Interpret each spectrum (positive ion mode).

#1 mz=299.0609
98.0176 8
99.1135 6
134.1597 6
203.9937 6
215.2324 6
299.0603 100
Best ion formula, uncertain: C12H16N2O3PS+. This scan alone may not settle the call. RT = 7.6 min

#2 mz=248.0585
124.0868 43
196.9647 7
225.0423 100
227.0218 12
Likely siloxane background ion. Estimated probability 0.95. RT = 7.6 min

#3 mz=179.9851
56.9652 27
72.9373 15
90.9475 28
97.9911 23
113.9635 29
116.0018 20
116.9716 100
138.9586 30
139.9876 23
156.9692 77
Likely iron adduct ion: FeC5H6N3O+. Estimated probability 0.97. RT = 7.6 min

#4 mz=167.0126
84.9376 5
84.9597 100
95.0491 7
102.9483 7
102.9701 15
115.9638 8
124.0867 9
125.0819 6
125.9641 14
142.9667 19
Likely inorganic or metal-containing ion. Estimated probability 0.80. RT = 7.6 min

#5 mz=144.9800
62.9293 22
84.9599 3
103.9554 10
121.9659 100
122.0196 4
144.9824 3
Likely inorganic or metal-containing ion. Estimated probability 0.80. RT = 7.6 min

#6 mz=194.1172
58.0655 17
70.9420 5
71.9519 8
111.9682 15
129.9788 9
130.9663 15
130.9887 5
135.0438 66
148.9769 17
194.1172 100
Tentatively (4-carboxyphenyl)methyl-trimethylazanium, C[N+](C)(C)Cc1ccc(C(=O)O)cc1 (C11H16NO2, [M]+). Estimated probability 0.53. RT = 7.6 min.
Possible structures for C11H16NO2 [M]+ (probability): (4-carboxyphenyl)methyl-trimethylazanium, C[N+](C)(C)Cc1ccc(C(=O)O)cc1: 0.53; something else: 0.47
Annotated peaks: 194.1172 precursor; 135.0438 C8H7O2+; 58.0655 C3H8N+

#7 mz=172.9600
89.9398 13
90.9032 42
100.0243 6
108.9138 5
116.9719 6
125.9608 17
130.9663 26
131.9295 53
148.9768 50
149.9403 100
Likely inorganic or metal-containing ion. Estimated probability 0.80. RT = 7.7 min

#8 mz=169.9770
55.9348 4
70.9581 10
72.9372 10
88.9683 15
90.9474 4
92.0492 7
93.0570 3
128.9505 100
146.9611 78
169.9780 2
Likely inorganic or metal-containing ion. Estimated probability 0.80. RT = 7.7 min

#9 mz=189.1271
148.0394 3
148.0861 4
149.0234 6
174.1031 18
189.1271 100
Likely formula C13H16O ([M+H]+, ion C13H17O+). Estimated probability 0.81. RT = 7.8 min.
Possible structures for C13H16O [M+H]+ (probability): 1-methoxy-2,3-bis(prop-2-enyl)benzene, C=CCc1cccc(OC)c1CC=C: 0.07; 5-ethenyl-4a-methyl-4,7-dihydro-3H-naphthalen-2-ol, C=CC1=CCC=C2C=C(O)CCC12C: 0.04; 2-methoxy-1,4-bis(prop-2-enyl)benzene, C=CCc1ccc(CC=C)c(OC)c1: 0.04; CCc1c(C)cc(C(C)C)c2c(=O)c12: 0.03; something else: 0.82
Annotated peaks: 189.1271 precursor; 174.1031 C12H14O+•

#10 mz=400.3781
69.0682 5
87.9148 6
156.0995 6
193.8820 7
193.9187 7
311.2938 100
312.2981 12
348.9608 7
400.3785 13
Ion formula C24H50NO3+; adduct and structure open. This scan alone may not settle the call. Estimated probability 0.96. RT = 7.8 min.
Annotated peaks: 400.3785 precursor; 311.2938 C20H39O2+

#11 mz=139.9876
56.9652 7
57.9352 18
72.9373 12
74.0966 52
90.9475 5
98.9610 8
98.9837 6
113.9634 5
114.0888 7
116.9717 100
Likely inorganic or metal-containing ion. This scan alone may not settle the call. Estimated probability 0.78. RT = 7.8 min

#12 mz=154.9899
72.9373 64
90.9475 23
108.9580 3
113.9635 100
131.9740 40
Likely inorganic or metal-containing ion. Estimated probability 0.80. RT = 7.8 min

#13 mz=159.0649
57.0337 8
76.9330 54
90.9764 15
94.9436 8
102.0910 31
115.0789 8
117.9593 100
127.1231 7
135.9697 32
Likely inorganic or metal-containing ion. This scan alone may not settle the call. Estimated probability 0.78. RT = 7.9 min

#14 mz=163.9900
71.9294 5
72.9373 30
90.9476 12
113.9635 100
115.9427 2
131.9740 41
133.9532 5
Likely inorganic or metal-containing ion. Estimated probability 0.80. RT = 7.9 min

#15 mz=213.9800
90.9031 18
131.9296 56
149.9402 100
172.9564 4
Likely inorganic or metal-containing ion. Estimated probability 0.80. RT = 8.0 min

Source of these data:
Sample origin: Mus musculus
MS platform: Q Exactive
Preparation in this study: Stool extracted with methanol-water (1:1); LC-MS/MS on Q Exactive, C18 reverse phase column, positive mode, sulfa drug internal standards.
Extract: methanol-water (1:1)
Strain: C57BL/6N
Latitude and longitude as deposited: 42.06 N, 87.67 W
Treatment: BBS (control)
Material: stool
Time: pre sleep deprivation
Sleep: sleep deprivation
Method: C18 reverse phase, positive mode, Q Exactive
Dataset: ONR Primary - Stool
Tags: sleep, GNPS, ONR, Stool, Metabolomics
